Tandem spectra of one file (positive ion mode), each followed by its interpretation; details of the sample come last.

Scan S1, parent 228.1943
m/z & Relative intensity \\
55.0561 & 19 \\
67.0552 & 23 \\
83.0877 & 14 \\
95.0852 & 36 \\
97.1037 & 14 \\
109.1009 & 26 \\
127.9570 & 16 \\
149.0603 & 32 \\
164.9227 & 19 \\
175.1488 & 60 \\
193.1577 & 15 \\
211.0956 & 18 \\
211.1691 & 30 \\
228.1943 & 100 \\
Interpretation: Neutral losses: NH3 to 211.1691, H2O + NH3 to 193.1577. By mass alone: 109.1009 C8H13+, 95.0852 C7H11+. Retention time: 17.9 min.

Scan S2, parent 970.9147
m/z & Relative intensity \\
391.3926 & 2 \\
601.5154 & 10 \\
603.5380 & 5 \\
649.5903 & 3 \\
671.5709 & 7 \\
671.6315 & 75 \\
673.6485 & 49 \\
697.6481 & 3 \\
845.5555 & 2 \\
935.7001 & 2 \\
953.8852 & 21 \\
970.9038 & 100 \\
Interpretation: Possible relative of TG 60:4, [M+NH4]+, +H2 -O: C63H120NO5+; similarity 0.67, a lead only. Retention time: 11.6 min.

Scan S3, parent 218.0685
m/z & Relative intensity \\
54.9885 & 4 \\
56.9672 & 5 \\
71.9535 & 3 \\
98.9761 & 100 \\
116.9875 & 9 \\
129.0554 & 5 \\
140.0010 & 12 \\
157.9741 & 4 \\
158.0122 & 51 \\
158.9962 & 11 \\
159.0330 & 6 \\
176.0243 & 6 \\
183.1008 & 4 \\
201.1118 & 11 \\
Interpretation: Probably not a sample metabolite as such: calcium adduct ion, CaC7H16NO4+. (p = 0.62). Retention time: 16.6 min.

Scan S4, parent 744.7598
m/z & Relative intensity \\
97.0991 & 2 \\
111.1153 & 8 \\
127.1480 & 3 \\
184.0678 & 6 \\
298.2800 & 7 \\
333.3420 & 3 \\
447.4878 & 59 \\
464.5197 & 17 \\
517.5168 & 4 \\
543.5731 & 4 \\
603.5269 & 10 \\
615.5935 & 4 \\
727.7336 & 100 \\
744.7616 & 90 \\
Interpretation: Ion C50H98NO2+, likely [M+NH4]+ of C50H94O2; structure open. (p = 0.80). Retention time: 11.5 min.
Possible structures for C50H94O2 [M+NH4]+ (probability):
dotriacontyl (9Z,12Z,15Z)-octadeca-9,12,15-trienoate, CCC=CCC=CCC=CCCCCCCCC(=O)OCCCCCCCCCCCCCCCCCCCCCCCCCCCCCCCC, p=28%
CCC=CCC=CCC=CCCCCCCCC(=O)OCCCCCCCCCCCCCCCCCCCCCCCCCCCCC(C)CC, p=8%
CCC=CCC=CCC=CCCCCCCCC(=O)OCCCCCCCCCCCCCCCCCCCCCCCCCCCCCC(C)C, p=7%
something else, p=57%
Peak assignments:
464.5197 = C32H66N+
727.7336 = C50H95O2+ loss of NH3
744.7616 = precursor

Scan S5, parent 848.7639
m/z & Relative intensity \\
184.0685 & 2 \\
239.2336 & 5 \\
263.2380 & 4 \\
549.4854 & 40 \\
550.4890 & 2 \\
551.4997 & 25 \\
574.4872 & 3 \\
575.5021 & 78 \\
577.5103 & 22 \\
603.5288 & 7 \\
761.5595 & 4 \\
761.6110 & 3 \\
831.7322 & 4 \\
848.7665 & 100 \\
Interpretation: Tentative composition C53H102NO6+. Class: Glycerolipids. A better scan would help confirm this. (p = 0.89). Retention time: 11.3 min.
Peak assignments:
263.2380 = C18H31O+
549.4854 = C35H65O4+
575.5021 = C37H67O4+
577.5103 = C36H67NO4+•
848.7665 = precursor

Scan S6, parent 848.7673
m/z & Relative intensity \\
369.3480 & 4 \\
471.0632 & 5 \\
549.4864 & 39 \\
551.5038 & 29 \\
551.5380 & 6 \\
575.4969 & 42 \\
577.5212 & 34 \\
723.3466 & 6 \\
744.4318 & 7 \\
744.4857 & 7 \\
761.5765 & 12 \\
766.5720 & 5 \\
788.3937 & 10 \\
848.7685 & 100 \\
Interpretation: Tentative composition C53H102NO6+. This spectrum alone may not be enough to confirm it. (p = 0.69). Retention time: 16.6 min.
Peak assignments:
549.4864 = C35H65O4+
551.5038 = C35H67O4+
551.5380 = C36H71O3+
577.5212 = C37H69O4+
848.7685 = precursor

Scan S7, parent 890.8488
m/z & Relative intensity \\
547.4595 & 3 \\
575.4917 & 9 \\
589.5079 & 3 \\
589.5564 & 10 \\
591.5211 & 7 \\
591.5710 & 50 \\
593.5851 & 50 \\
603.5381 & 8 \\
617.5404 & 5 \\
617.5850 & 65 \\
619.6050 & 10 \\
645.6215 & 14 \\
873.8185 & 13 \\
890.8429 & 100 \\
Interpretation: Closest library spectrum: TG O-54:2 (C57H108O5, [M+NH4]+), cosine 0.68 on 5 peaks; too weak to name it. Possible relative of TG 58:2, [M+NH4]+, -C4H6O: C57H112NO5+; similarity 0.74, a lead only. Retention time: 11.3 min.

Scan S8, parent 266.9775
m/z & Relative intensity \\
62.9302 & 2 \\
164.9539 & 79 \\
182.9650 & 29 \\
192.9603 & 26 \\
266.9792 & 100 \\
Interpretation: Reads as inorganic or metal-containing ion. (p = 0.80). Retention time: 17.8 min.

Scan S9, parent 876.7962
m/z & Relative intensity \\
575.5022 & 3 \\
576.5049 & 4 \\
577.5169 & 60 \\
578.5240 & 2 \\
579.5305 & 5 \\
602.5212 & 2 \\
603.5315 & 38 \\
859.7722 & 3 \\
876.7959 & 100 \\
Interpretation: Tentative composition C55H104NO6+. Retention time: 14.9 min.

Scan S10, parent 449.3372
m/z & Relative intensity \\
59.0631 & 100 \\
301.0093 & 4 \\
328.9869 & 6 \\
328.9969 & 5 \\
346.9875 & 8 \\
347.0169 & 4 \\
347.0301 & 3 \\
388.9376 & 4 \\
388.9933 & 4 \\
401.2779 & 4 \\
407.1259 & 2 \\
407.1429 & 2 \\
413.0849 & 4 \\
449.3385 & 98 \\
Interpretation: Tentative composition C29H46NaO2+. This ion alone may not settle the call. Retention time: 11.8 min.

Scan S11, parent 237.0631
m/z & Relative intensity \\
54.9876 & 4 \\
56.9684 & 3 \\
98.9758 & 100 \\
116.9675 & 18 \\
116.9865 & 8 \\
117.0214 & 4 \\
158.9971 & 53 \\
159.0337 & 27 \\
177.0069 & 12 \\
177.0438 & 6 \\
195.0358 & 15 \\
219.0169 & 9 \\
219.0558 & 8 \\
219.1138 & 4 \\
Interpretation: Candidate ion formulas, none certain: C6H13N4O4S+ (score 0.23, explains 54%). Retention time: 18.3 min.

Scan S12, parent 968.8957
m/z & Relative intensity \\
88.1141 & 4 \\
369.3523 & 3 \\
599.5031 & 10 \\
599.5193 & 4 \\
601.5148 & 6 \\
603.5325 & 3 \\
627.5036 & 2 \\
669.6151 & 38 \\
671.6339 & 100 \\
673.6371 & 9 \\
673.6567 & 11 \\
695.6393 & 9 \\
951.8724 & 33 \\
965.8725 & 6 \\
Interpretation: Ion C63H118NO5+, likely [M+NH4]+ of C63H114O5; structure open. Class: Glycerolipids. A better scan would help confirm this. (p = 0.91). Retention time: 11.4 min.
Peak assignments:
599.5031 = C39H67O4+
671.6339 = C45H83O3+
695.6393 = C47H83O3+
951.8724 = C63H115O5+ loss of NH3

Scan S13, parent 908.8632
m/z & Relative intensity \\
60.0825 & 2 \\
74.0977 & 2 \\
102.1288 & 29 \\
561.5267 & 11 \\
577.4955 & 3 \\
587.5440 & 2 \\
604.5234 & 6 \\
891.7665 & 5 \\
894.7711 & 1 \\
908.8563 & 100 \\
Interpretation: Tentative composition C57H114NO6+. (p = 0.64). Retention time: 10.6 min.

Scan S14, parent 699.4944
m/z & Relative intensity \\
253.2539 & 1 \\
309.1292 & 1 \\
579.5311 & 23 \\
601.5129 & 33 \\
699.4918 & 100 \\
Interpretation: Composition C37H73NaO8P+; not identified further. Retention time: 14.4 min.

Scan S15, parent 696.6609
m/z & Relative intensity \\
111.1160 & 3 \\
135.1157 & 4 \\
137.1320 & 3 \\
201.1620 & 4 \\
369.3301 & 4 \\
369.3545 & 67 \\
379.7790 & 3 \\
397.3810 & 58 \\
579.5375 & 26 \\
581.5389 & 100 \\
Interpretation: Composition C47H86NO2+; not identified further. A better scan would help confirm this. Retention time: 11.3 min.

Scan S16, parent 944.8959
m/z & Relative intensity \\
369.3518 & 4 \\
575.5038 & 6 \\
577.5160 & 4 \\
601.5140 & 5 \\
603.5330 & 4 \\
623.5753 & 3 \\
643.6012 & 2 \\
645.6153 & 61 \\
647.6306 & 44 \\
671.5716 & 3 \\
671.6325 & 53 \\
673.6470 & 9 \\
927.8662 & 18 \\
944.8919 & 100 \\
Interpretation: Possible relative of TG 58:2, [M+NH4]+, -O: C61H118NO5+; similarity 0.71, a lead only. Retention time: 11.6 min.

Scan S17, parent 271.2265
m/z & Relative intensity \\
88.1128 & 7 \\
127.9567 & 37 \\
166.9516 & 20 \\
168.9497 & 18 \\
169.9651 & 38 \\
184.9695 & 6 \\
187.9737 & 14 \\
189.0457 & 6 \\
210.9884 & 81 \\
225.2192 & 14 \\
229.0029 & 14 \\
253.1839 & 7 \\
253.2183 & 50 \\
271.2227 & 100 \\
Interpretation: Neutral losses: H2O to 253.2183. Retention time: 15.0 min.

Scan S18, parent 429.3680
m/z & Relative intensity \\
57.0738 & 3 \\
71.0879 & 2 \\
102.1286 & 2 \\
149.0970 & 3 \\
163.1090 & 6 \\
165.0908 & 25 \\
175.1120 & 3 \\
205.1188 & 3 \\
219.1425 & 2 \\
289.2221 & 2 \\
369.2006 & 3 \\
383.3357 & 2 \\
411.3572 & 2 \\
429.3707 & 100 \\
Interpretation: Candidate ion formulas, none certain: C24H49N2O4+ (score 0.92, explains 57%). The first would be C24H48N2O4 as [M+H]+. Under C24H49N2O4+: assigned ions: 411.3572 C24H47N2O3+, 205.1188 C8H17N2O4+, 175.1120 C12H15O+, 165.0908 C10H13O2+, 163.1090 C6H15N2O3+, 149.0970 C10H13O+, 102.1286 C6H16N+. Retention time: 11.2 min.

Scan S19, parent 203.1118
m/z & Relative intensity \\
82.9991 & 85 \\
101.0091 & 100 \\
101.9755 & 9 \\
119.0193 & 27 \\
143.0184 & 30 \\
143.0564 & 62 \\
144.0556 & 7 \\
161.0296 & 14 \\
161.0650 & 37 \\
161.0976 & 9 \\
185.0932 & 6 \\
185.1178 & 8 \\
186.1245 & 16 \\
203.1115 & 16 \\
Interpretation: Neutral losses: C3H6 to 161.0650. Retention time: 18.0 min.

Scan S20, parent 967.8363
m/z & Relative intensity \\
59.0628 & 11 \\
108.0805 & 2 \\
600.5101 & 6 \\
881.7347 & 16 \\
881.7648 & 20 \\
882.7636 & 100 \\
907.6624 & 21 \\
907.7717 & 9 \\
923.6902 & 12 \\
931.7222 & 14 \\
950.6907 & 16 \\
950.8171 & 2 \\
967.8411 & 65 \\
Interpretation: Tentative composition C61H111N2O6+. This ion alone may not settle the call. Retention time: 10.6 min.

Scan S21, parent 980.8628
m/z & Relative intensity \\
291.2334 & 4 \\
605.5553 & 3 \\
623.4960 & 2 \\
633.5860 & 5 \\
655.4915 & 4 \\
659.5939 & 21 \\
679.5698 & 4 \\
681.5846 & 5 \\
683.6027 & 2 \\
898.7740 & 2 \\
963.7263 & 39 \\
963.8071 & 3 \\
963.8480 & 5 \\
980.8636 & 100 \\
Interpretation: Composition C63H114NO6+; not identified further. Retention time: 10.9 min.

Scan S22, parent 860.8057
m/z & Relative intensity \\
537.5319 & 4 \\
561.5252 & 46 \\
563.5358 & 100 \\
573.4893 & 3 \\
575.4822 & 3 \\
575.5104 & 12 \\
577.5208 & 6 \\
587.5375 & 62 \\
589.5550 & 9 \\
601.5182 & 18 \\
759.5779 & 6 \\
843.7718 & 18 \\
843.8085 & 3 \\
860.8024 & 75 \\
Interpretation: Tentative composition C55H106NO5+. This ion alone may not settle the call. Retention time: 10.8 min.

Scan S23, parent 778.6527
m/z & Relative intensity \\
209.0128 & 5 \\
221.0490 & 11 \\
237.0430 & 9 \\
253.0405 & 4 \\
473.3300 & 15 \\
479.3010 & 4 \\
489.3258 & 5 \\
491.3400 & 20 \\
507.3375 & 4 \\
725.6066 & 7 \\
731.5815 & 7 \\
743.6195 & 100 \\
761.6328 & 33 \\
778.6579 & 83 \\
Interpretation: Neutral losses: NH3 to 761.6328, H2O + NH3 to 743.6195. Retention time: 17.2 min.

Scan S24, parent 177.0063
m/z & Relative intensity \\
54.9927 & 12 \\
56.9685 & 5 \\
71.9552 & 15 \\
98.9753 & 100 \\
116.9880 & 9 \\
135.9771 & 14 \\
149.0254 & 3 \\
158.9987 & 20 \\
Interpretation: Reads as metal adduct ion. (p = 0.59). Retention time: 18.3 min.

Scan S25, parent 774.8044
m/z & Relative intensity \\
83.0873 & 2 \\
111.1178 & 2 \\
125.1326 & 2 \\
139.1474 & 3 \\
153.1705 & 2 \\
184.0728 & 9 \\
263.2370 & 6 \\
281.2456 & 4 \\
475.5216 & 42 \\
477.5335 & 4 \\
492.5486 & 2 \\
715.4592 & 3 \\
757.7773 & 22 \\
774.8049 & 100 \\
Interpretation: By mass alone: 125.1326 C9H17+, 111.1178 C8H15+. Retention time: 12.1 min.

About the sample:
Sample origin: Homo sapiens
Material: plasma
Time: visit 1
Clinical group: metabolic syndrome
Title: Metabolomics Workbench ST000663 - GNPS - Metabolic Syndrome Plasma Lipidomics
